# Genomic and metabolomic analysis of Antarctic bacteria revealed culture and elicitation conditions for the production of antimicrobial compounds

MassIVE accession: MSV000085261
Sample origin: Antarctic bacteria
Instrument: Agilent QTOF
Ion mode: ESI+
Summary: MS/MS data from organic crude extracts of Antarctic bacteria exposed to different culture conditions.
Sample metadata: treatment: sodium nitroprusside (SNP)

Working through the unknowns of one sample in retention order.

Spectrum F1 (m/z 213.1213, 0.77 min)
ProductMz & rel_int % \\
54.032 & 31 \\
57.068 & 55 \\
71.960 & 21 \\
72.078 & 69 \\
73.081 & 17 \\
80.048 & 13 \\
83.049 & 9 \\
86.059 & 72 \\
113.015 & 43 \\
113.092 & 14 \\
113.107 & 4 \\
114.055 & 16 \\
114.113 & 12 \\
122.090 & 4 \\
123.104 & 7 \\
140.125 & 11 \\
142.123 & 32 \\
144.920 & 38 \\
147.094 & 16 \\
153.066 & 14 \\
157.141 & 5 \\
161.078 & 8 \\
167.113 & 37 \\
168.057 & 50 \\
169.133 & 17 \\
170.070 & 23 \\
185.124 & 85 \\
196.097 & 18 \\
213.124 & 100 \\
Ion formula C10H17N2O3+; adduct and structure open. This scan alone may not settle the call.

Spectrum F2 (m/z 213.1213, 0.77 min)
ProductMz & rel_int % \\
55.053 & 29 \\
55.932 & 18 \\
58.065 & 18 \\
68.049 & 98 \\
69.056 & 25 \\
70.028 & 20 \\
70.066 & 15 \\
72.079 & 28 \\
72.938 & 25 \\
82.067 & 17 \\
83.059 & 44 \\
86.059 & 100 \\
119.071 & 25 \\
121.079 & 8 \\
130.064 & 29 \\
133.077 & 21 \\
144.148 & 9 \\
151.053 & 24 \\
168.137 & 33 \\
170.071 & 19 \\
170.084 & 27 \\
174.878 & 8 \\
Ion C10H17N2O3+, likely [M+H]+ of C10H16N2O3; structure open. Likely class: Carboxylic acids and derivatives. This scan alone may not settle the call.
Fragment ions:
  55.053 C4H7+
  58.065 C3H8N+
  68.049 C4H6N+
  70.028 C3H4NO+
  70.066 C4H8N+
  72.079 C4H10N+
  83.059 C4H7N2+
  86.059 C4H8NO+
  119.071 C5H11O3+
  130.064 C9H8N+
Structure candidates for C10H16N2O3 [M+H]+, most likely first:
  CC(C)C1NC(=O)C2CC(O)CN2C1=O: 0.44
  CC(C)C1NC(=O)C2C(O)CCN2C1=O: 0.09
  none of these: 0.47

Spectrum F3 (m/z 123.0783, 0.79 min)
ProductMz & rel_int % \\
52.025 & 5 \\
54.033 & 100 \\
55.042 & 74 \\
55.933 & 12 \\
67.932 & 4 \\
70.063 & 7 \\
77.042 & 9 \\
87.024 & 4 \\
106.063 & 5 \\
By mass alone: 54.033 C3H4N+. Formula: undetermined. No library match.

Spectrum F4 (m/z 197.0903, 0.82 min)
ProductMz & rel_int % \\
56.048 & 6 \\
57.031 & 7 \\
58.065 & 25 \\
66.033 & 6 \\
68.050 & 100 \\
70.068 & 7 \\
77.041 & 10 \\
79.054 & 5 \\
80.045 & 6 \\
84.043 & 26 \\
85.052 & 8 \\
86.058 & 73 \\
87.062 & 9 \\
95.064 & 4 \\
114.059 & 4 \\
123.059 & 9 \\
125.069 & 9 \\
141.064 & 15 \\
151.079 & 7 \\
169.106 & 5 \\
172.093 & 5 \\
Ion C9H13N2O3+, likely [M+H]+ of C9H12N2O3; structure open.
Fragment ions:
  56.048 C3H6N+
  58.065 C3H8N+
  66.033 C4H4N+
  68.050 C4H6N+
  79.054 C6H7+
  84.043 C4H6NO+
  86.058 C4H8NO+
  125.069 C6H9N2O+
  141.064 C6H9N2O2+
Structure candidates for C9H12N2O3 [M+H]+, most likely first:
  C=CCN1C(=O)N2CCCC2(O)C1=O: 0.04
  C=CCN1C(=O)C2CC(O)CN2C1=O (in silico): 0.03
  C=CC1NC(=O)C2CC(O)CN2C1=O (in silico): 0.03
  O=C1C2CC(O)CN2C(=O)N1C1CC1 (in silico): 0.03
  none of these: 0.87

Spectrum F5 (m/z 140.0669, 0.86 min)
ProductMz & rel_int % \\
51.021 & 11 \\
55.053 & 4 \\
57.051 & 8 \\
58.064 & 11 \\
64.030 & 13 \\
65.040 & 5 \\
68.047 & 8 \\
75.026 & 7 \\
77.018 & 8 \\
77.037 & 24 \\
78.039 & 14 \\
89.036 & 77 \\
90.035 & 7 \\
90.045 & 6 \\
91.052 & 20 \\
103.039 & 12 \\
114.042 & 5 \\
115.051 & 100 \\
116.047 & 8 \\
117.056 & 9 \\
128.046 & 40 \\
Tentative composition C5H11NNaO2+. This ion alone may not settle the call.

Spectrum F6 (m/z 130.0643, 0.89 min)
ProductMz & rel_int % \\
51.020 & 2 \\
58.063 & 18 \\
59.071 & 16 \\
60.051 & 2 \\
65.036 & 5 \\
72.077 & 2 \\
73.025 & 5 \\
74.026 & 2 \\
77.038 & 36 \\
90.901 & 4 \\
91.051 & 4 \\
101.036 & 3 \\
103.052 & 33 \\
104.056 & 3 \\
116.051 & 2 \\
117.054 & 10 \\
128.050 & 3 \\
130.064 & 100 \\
Ion formula C9H8N+; adduct and structure open. This scan alone may not settle the call.

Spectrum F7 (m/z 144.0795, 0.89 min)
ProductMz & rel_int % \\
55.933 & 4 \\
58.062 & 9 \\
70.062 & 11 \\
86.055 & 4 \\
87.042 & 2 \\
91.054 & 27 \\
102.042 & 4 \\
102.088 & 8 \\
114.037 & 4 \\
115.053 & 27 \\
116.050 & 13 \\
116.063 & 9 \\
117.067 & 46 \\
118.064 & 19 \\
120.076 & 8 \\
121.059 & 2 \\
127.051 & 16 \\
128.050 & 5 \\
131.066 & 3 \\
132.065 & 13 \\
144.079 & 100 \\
Ion formula C10H10N+; adduct and structure open.

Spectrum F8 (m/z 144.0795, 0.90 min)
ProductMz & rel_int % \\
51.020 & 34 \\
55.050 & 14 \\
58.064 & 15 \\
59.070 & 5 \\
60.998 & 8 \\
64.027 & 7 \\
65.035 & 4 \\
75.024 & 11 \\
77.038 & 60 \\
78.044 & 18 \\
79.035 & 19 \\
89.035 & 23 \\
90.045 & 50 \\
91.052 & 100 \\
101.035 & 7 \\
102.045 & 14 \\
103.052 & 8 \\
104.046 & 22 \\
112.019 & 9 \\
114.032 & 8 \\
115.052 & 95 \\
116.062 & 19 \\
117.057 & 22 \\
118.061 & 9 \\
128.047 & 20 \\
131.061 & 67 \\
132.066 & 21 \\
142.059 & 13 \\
Ion formula C10H10N+; adduct and structure open. This scan alone may not settle the call. Much of the strong signal is not assigned to this ion.

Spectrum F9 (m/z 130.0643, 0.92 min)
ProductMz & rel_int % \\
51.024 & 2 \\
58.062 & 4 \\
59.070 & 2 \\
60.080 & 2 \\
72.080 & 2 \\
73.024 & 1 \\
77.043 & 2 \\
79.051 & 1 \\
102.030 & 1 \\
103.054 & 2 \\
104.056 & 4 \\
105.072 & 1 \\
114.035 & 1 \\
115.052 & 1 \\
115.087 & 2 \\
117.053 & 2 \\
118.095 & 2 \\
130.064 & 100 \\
Ion formula C9H8N+; adduct and structure open. This scan alone may not settle the call.

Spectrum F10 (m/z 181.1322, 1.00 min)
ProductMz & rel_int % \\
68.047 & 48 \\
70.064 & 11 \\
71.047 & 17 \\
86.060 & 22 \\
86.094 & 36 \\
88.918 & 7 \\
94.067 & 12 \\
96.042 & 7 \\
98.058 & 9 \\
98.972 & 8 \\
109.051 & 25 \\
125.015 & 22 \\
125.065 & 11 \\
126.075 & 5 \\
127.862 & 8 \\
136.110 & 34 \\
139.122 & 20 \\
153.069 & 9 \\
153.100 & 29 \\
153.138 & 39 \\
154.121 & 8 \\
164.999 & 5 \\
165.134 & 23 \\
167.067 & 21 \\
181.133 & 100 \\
Ion formula C10H17N2O+; adduct and structure open. This scan alone may not settle the call.

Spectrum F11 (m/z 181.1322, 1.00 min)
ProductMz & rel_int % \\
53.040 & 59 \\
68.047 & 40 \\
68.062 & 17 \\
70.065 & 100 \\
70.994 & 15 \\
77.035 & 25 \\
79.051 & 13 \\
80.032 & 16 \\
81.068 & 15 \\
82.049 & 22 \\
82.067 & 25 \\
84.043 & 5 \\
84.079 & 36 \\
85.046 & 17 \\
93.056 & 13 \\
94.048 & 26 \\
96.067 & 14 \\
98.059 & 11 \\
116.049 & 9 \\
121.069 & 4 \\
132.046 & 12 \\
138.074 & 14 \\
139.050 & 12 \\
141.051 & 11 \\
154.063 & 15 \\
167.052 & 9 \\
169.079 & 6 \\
Tentative composition C10H17N2O+. Much of the strong signal is not assigned to this ion.

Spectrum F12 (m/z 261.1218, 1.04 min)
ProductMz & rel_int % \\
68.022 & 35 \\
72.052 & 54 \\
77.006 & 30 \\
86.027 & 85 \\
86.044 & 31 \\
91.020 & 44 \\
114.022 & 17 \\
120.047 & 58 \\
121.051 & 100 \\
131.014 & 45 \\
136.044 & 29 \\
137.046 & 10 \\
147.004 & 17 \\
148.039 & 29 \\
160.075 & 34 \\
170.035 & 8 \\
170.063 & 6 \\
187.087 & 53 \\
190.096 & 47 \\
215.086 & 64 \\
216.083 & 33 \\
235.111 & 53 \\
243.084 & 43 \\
Tentative composition C14H17N2O3+.

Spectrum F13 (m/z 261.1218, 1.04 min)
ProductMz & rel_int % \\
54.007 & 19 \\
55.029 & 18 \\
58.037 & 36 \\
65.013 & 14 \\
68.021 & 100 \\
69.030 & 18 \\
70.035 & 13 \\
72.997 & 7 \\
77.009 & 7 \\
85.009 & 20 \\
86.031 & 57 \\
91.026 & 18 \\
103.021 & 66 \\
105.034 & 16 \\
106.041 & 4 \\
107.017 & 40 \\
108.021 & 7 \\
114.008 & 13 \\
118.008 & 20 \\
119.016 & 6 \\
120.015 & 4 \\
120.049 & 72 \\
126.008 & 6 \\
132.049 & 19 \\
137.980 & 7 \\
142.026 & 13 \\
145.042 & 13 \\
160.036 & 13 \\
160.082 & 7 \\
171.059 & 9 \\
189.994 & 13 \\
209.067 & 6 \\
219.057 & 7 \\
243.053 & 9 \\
Ion formula C14H17N2O3+; adduct and structure open. This scan alone may not settle the call. Much of the strong signal is not assigned to this ion.

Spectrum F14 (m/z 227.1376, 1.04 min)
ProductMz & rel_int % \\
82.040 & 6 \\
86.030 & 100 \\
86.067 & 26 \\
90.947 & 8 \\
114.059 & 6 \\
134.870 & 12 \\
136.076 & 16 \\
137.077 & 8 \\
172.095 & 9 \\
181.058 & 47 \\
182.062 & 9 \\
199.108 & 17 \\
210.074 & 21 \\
Tentative composition C11H19N2O3+. This scan alone may not settle the call.

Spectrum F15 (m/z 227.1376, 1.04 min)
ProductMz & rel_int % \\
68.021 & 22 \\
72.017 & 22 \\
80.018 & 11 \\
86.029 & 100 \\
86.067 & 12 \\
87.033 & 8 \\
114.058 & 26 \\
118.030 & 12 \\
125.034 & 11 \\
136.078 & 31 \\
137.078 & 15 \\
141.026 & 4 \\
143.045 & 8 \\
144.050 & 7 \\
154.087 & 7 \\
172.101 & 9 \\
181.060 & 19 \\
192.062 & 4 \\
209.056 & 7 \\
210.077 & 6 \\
Tentative composition C11H19N2O3+. This scan alone may not settle the call. Much of the strong signal is not assigned to this ion.
